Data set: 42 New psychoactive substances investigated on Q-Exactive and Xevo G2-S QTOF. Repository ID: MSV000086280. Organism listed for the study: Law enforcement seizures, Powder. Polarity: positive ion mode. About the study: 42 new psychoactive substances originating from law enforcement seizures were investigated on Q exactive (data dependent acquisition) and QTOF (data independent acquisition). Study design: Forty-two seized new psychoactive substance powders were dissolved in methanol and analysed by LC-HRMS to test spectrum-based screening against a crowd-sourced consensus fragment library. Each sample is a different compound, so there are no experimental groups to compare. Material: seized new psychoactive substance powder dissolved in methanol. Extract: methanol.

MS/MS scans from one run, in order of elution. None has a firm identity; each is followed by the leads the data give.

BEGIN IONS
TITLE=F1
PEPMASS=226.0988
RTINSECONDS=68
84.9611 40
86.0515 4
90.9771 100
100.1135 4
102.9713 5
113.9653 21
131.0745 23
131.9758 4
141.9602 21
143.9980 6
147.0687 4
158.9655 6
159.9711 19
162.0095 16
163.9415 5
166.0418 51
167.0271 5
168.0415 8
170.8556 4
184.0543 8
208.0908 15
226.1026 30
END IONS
Ion C12H17ClNO+, likely [M+H]+ of C12H16ClNO; structure open. Much of the strong signal is not assigned to this ion.

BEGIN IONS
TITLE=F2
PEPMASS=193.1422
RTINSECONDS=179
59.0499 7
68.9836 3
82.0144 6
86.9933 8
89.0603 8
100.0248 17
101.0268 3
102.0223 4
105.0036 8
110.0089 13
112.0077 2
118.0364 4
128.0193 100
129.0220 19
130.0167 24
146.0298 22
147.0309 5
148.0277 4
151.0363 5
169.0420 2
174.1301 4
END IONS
Small ions: 89.0603 C4H9O2+.

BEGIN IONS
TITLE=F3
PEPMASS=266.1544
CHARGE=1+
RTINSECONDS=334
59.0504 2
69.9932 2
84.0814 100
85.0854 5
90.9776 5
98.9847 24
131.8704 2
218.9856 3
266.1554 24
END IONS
Small ions: 84.0814 C5H10N+. Often a marker: 84.0814 (lysine or pipecolate immonium); isomers are possible. Tentative formulas, best first: C18H20NO+, score 0.86. The first would be C18H19NO as [M+H]+.
